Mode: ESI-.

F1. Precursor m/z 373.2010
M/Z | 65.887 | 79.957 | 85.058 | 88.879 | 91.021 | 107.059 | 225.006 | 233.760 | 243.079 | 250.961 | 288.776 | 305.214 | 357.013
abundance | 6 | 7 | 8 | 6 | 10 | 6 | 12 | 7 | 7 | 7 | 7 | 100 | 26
Ion formula probably C22H29O5-. The spectrum may be mixed. Elutes at 129 s. CE 35.

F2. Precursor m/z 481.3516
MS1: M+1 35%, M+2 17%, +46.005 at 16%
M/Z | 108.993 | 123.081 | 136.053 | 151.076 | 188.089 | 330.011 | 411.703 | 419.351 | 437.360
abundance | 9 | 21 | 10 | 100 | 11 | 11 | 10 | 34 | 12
ann | - | C8H11O- | - | C9H11O2- | - | - | - | C27H47O3- | C27H49O4-
C28H49O6-; most likely C28H50O6 as [M-H]-. No structure assigned. Elutes at 129 s. CE 35.

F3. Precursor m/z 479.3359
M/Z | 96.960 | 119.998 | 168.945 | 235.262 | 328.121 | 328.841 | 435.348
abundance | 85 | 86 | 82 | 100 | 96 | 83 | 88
Ion formula probably C28H47O6-. A better scan would help confirm this. Some main peaks are unassigned, so the spectrum may be mixed. Elutes at 129 s. CE 35.

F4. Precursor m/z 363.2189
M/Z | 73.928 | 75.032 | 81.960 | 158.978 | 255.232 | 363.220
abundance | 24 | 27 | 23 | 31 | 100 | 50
Ion formula probably C18H35O5S-. A better scan would help confirm this. Elutes at 130 s. CE 35.

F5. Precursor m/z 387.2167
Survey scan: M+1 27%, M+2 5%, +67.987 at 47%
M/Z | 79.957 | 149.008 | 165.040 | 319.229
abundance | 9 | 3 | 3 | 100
Ion formula probably C23H31O5-. Elutes at 132 s. CE 35.

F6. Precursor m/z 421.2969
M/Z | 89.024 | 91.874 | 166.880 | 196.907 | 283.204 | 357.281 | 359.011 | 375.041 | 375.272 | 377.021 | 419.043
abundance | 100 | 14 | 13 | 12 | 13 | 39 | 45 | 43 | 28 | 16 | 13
Neutral losses: CH2O2 + H2O to 357.281. Formula: undetermined. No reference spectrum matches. The spectrum may be mixed. Elutes at 133 s. CE 35.

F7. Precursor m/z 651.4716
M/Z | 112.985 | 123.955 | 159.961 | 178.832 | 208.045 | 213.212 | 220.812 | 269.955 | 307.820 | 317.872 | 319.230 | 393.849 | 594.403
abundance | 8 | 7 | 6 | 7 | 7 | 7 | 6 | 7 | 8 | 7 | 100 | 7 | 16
A weak lead: SM 27:0;O2, C32H67N2O6P, [M+HCOO]-. A better scan would help confirm this. The spectrum may be mixed. Elutes at 134 s. CE 35.

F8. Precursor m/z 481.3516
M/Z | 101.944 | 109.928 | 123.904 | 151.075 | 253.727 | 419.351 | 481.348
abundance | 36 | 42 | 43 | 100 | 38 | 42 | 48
Composition C28H49O6-; not identified further. A better scan would help confirm this. The spectrum may be mixed. Elutes at 135 s. CE 35.

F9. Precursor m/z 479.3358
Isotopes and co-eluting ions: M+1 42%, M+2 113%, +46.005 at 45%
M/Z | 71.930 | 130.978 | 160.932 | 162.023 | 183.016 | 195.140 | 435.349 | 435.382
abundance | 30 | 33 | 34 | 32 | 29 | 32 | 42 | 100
Ion formula probably C28H47O6-. A better scan would help confirm this. Some main peaks are unassigned, so the spectrum may be mixed. Elutes at 135 s. CE 35.

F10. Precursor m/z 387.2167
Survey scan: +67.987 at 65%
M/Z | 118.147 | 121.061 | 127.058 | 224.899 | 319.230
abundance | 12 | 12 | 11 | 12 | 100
Ion formula probably C23H31O5-. Elutes at 135 s. CE 35.

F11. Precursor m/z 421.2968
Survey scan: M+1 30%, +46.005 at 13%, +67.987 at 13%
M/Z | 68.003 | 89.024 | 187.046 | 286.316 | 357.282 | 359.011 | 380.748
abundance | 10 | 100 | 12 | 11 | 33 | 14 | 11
Neutral losses: CH2O2 + H2O to 357.282. Ranked ion formulas (unconfirmed): C25H41O5-, score 0.54. Top candidate: [M-H]- of C25H42O5. Under C25H41O5-: fragment formulas: 357.282 C24H37O2-, 89.024 C3H5O3-. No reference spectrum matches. Elutes at 136 s. CE 35.

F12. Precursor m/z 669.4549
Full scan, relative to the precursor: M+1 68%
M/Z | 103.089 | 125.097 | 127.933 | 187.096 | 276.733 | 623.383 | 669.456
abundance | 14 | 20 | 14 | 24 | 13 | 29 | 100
Composition C37H65O10-; not identified further. A better scan would help confirm this. Elutes at 138 s. CE 35.

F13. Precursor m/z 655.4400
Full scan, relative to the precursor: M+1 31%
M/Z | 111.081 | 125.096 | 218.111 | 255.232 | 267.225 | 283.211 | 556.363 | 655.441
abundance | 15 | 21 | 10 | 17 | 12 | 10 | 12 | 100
ann | C7H11O- | C8H13O- | - | C16H31O2- | - | - | - | C36H63O10- precursor
Ion formula probably C36H63O10-. Elutes at 138 s. CE 35.

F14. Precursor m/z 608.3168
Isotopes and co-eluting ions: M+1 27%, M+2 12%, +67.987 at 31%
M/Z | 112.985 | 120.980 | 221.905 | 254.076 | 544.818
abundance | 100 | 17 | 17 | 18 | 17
ann | C2H2NaO4- | - | - | C6H18NNaO6P- | -
Ion formula probably C26H52NNaO11P-. Another ion of the same compound would help confirm this. Elutes at 138 s. CE 35.

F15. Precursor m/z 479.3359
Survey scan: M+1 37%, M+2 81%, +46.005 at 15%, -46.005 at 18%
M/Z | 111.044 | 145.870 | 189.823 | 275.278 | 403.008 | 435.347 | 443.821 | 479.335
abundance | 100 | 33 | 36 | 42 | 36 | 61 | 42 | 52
Composition C28H47O6-; not identified further. A better scan would help confirm this. Elutes at 139 s. CE 35.

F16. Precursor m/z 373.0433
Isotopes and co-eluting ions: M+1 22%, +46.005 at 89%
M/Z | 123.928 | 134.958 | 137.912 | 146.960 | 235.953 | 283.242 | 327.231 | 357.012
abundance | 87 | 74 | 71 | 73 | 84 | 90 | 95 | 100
Likely inorganic or metal-containing ion. Elutes at 139 s. CE 35.

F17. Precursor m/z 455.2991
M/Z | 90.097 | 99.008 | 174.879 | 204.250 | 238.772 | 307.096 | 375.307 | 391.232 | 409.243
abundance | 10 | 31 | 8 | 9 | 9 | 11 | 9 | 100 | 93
Formula: undetermined. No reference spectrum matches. The spectrum may be mixed. Elutes at 140 s. CE 35.

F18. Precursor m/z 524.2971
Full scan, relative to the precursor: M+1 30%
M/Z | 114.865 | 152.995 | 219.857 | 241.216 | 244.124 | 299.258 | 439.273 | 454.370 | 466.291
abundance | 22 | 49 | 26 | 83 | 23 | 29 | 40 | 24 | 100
ann | - | C3H6O5P- | - | C15H29O2- | - | C18H35O3- | - | - | C22H45NO7P-
A weak lead: LPS 18:0, C24H48NO9P, [M-H]-. A better scan would help confirm this. Elutes at 140 s. CE 35.

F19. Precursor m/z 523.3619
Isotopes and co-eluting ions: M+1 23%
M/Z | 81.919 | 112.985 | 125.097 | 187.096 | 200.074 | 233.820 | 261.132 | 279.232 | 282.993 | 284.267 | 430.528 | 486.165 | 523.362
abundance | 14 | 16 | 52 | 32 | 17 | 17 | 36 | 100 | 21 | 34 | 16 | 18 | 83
ann | - | - | C8H13O- | C9H15O4- | - | - | C12H21O6- | C18H31O2- | - | - | - | - | C30H51O7- precursor
Ion formula probably C30H51O7-. Another ion of the same compound would help confirm this. Elutes at 140 s. CE 35.

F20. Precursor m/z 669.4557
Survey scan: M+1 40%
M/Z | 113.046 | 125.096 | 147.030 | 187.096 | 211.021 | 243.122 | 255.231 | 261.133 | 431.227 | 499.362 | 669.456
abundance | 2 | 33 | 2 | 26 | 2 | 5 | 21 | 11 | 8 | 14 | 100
ann | - | C8H13O- | C5H7O5- | C9H15O4- | - | C12H19O5- | C16H31O2- | C12H21O6- | C21H35O9- | C28H51O7- | C37H65O10- precursor
Ion formula probably C37H65O10-. Elutes at 141 s. CE 35.

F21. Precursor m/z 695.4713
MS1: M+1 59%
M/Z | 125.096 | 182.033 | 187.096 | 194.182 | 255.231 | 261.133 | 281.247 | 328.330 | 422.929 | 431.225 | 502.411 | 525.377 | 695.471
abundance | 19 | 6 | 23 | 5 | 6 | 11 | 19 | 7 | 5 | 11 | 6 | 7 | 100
ann | C8H13O- | - | C9H15O4- | - | C16H31O2- | C12H21O6- | C18H33O2- | - | - | C21H35O9- | - | C30H53O7- | C39H67O10- precursor
Ion formula probably C39H67O10-. Elutes at 142 s. CE 35.

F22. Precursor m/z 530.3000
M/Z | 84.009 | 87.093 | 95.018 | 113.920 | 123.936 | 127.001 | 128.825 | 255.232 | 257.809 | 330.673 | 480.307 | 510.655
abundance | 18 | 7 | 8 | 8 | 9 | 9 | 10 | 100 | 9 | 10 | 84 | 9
ann | C3H2NO2- | - | - | - | - | - | - | C16H31O2- | - | - | - | -
Probably LPC 16:0, C24H50NO7P, as [M+Cl]-. The spectrum may be mixed. Elutes at 142 s. CE 35.

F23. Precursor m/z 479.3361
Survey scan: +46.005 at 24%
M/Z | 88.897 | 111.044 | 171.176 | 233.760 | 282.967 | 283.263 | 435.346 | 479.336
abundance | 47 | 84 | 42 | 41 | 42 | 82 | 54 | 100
ann | - | C6H7O2- | C11H23O- | - | - | C18H35O2- | C27H47O4- | C28H47O6- precursor
Ion formula probably C28H47O6-. Elutes at 142 s. CE 35.

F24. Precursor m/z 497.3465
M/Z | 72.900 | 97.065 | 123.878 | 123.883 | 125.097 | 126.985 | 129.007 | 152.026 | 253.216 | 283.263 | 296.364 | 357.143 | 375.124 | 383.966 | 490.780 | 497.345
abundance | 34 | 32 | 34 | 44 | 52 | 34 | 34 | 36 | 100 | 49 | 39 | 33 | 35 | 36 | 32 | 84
Composition C28H49O7-; not identified further. A better scan would help confirm this. Some main peaks are unassigned, so the spectrum may be mixed. Elutes at 143 s. CE 35.

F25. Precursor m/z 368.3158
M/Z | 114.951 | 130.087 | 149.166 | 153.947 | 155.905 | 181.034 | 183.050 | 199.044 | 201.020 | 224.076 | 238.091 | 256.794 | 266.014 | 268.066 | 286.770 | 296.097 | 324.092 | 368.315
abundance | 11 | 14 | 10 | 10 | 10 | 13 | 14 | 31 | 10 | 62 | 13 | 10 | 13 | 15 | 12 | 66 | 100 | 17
Composition C22H42NO3-; not identified further. A better scan would help confirm this. Some main peaks are unassigned, so the spectrum may be mixed. The spectrum may be mixed. Elutes at 144 s. CE 35.

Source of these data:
Source: Homo sapiens
Instrument: Obitrap ID-X Tribrid
Run details: decomposition stage: Fresh; method: HILIC, negative ESI, metabolomics; clinical group: deceased body donor; material: tibial bone; time: 2-10 days (fresh, pre-placement)
Dataset: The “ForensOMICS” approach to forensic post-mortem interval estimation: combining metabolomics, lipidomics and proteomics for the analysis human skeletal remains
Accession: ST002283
